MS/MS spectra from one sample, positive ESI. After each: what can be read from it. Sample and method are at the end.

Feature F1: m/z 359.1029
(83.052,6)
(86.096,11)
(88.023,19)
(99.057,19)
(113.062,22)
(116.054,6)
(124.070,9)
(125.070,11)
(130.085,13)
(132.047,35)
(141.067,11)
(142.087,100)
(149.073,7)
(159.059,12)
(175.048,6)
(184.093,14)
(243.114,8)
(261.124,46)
Main product ions: 132.047 C5H10NOS+, 130.085 C6H12NO2+. Likely formula C11H23N2O7PS ([M+H]+, ion C11H24N2O7PS+). Eluted at 1.2 min.

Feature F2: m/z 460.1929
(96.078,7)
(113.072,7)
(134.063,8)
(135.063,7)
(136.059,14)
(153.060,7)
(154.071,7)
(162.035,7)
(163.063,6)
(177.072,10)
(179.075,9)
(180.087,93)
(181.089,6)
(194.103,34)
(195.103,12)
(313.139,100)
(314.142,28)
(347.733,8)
Fragment formulas: 194.103 C8H12N5O+, 180.087 C7H10N5O+, 154.071 C4H12NO5+. Likely 5-methyltetrahydrofolic acid, CN1c2c(nc(N)[nH]c2=O)NCC1CNc1ccc(C(=O)NC(CCC(=O)O)C(=O)O)cc1 (C20H25N7O6, [M+H]+). Likely class: Pteridines and derivatives. Estimated probability 0.89. Eluted at 2.6 min.
Structure candidates for C20H25N7O6 [M+H]+, most likely first: 5-methyltetrahydrofolic acid, CN1c2c(nc(N)[nH]c2=O)NCC1CNc1ccc(C(=O)NC(CCC(=O)O)C(=O)O)cc1: 0.89; not listed: 0.11

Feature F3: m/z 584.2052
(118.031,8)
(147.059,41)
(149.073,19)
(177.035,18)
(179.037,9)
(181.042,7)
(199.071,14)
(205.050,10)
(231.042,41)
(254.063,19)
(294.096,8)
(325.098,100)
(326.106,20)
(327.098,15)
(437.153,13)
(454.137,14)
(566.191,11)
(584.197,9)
Fragments: 566.191 C21H36N5O9S2+, 454.137 C18H24N5O7S+, 327.098 C18H19N2S2+, 254.063 C15H12NOS+, 199.071 C8H11N2O4+, 147.059 C5H11N2OS+. Ion formula probably C21H38N5O10S2+. Estimated probability 0.52. Eluted at 2.7 min.

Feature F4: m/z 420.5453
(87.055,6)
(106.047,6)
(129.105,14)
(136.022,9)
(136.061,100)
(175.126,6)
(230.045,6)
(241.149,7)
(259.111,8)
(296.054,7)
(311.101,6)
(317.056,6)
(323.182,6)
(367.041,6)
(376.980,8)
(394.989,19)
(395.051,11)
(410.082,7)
By mass alone: 87.055 C3H7N2O+. Formula: undetermined. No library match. Eluted at 3.0 min.

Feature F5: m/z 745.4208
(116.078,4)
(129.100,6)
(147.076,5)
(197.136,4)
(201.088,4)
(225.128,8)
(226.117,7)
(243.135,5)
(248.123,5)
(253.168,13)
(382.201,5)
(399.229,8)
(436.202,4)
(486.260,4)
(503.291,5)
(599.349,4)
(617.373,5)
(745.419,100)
By mass alone: 147.076 C5H11N2O3+. Formula: undetermined. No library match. Eluted at 3.1 min.

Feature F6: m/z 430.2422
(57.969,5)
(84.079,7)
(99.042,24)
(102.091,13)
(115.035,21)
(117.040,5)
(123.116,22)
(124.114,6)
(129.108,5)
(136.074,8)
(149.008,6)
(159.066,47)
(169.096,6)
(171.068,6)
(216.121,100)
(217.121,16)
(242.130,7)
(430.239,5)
By mass alone: 123.116 C9H15+, 102.091 C5H12NO+. Formula: undetermined. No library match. Eluted at 3.7 min.

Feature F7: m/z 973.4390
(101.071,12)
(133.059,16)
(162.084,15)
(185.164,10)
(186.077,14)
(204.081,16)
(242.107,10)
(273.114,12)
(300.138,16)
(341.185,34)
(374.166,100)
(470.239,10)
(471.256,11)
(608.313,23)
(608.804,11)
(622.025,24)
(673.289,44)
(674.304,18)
By mass alone: 101.071 C4H9N2O+. Formula: undetermined. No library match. Eluted at 4.1 min.

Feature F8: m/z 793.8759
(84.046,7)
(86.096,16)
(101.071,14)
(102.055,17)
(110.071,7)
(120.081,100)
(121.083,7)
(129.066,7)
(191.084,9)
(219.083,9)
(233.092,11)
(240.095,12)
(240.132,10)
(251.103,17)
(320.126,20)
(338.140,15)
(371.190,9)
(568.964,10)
By mass alone: 129.066 C5H9N2O2+, 120.081 C8H10N+, 102.055 C4H8NO2+, 101.071 C4H9N2O+, 86.096 C5H12N+. Formula: undetermined. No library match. Eluted at 5.1 min.

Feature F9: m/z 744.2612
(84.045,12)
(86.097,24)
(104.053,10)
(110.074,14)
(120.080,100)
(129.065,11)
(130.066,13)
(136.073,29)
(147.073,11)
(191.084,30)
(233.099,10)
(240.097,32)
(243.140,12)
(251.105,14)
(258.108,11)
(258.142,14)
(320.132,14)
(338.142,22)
By mass alone: 120.080 C8H10N+, 84.045 C4H6NO+. Formula: undetermined. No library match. Eluted at 5.1 min.

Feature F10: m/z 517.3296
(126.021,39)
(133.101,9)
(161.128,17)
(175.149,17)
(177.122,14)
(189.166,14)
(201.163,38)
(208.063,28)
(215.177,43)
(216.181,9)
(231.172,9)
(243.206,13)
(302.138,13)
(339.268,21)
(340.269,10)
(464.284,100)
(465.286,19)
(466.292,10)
Peaks explained: 208.063 C7H14NO4S+, 201.163 C15H21+. The ion is C26H49N2O6S+. Likely class: Steroids and steroid derivatives. Estimated probability 1.00. Eluted at 5.1 min.

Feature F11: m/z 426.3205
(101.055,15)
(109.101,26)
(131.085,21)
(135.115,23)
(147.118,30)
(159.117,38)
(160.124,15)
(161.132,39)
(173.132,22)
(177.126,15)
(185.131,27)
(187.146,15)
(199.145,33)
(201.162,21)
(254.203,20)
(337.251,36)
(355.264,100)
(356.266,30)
Main product ions: 355.264 C24H35O2+, 337.251 C24H33O+, 173.132 C13H17+, 161.132 C12H17+, 159.117 C12H15+, 109.101 C8H13+. Tentatively Muricholic acid, CC(CCC(=O)O)C1CCC2C3C(O)C(O)C4CC(O)CCC4(C)C3CCC12C (C24H40O5, [M+NH4]+). Eluted at 5.2 min.

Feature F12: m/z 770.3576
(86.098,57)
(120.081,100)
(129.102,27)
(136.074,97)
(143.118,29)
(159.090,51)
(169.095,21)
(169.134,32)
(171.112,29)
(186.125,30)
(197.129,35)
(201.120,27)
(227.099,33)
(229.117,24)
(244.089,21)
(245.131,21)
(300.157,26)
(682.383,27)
By mass alone: 171.112 C8H15N2O2+, 120.081 C8H10N+. Formula: undetermined. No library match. Eluted at 5.2 min.

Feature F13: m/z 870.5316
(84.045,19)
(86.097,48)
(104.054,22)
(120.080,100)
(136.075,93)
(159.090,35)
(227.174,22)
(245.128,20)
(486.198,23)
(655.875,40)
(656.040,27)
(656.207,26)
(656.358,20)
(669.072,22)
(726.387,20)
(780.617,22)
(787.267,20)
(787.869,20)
By mass alone: 136.075 C8H10NO+, 120.080 C8H10N+, 86.097 C5H12N+, 84.045 C4H6NO+. Formula: undetermined. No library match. Eluted at 5.3 min.

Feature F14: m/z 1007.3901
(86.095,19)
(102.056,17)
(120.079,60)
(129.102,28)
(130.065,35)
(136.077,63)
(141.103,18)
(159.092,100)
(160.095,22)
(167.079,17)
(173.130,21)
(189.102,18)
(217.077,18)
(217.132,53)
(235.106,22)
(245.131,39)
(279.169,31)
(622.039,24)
By mass alone: 141.103 C7H13N2O+, 130.065 C9H8N+, 129.102 C6H13N2O+. Formula: undetermined. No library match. Eluted at 5.3 min.

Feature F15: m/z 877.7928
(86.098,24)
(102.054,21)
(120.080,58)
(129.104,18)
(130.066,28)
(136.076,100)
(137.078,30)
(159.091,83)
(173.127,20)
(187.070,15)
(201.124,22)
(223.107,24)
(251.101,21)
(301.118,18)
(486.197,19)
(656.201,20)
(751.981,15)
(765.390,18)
By mass alone: 159.091 C10H11N2+, 120.080 C8H10N+. Formula: undetermined. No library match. Eluted at 5.4 min.

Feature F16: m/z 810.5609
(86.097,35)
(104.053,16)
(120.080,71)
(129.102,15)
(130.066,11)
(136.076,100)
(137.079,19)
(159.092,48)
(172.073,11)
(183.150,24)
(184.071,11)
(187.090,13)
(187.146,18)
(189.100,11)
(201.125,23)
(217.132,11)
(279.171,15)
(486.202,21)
By mass alone: 136.076 C8H10NO+, 129.102 C6H13N2O+, 120.080 C8H10N+. Formula: undetermined. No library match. Eluted at 5.4 min.

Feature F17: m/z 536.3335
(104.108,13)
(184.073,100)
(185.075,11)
Probably PC 18:1, C26H50NO8P, as [M+H]+. Estimated probability 0.88. Eluted at 5.4 min.

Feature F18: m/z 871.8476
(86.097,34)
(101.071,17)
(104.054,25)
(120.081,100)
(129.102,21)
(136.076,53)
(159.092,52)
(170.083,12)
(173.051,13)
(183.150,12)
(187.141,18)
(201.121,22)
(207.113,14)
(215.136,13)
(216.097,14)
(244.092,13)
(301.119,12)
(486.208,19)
By mass alone: 159.092 C10H11N2+, 136.076 C8H10NO+, 129.102 C6H13N2O+, 101.071 C4H9N2O+. Formula: undetermined. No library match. Eluted at 5.4 min.

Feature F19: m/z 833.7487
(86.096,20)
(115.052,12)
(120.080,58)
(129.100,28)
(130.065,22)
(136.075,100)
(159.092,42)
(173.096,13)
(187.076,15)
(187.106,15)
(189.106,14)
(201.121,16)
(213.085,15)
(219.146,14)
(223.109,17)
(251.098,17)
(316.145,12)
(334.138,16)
By mass alone: 130.065 C9H8N+, 120.080 C8H10N+, 86.096 C5H12N+. Formula: undetermined. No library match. Eluted at 5.4 min.

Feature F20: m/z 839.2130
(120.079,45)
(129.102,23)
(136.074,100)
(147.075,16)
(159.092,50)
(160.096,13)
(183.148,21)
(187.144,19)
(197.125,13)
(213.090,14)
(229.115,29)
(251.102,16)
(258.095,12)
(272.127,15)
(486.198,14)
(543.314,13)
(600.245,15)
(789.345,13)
By mass alone: 159.092 C10H11N2+, 129.102 C6H13N2O+. Formula: undetermined. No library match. Eluted at 5.5 min.

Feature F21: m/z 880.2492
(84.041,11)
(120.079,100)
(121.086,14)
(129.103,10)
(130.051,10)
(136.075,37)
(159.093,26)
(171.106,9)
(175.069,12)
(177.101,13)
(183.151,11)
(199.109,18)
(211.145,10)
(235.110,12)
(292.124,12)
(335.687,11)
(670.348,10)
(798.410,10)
By mass alone: 136.075 C8H10NO+, 121.086 C5H13O3+. Formula: undetermined. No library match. Eluted at 5.8 min.

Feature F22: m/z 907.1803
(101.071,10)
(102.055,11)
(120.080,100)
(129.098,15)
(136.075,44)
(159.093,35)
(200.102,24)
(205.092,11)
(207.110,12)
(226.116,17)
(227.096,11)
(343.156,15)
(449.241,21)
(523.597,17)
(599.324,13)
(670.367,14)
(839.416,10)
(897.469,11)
By mass alone: 136.075 C8H10NO+, 120.080 C8H10N+, 102.055 C4H8NO2+, 101.071 C4H9N2O+. Formula: undetermined. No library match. Eluted at 6.0 min.

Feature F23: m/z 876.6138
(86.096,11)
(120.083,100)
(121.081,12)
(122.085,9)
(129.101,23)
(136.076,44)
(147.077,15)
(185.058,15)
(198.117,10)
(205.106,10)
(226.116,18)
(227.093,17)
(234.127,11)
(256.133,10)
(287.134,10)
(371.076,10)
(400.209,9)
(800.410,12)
By mass alone: 136.076 C8H10NO+, 86.096 C5H12N+. Formula: undetermined. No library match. Eluted at 6.0 min.

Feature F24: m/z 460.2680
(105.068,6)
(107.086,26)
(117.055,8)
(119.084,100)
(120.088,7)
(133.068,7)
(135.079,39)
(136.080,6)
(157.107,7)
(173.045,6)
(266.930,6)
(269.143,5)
By mass alone: 157.107 C6H13N4O+, 117.055 C5H9O3+, 107.086 C8H11+. Formula: undetermined. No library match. Eluted at 6.0 min.

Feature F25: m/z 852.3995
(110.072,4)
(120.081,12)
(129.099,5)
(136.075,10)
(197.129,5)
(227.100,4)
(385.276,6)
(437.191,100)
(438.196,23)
By mass alone: 136.075 C8H10NO+, 120.081 C8H10N+. Formula: undetermined. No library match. Eluted at 6.0 min.

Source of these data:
Organism or sample type: Mus musculus
Mass spectrometer: maXis
Material: liver
Treatment: antibiotics and bile acid gavage
Project: Antibiotic Mice Liver data
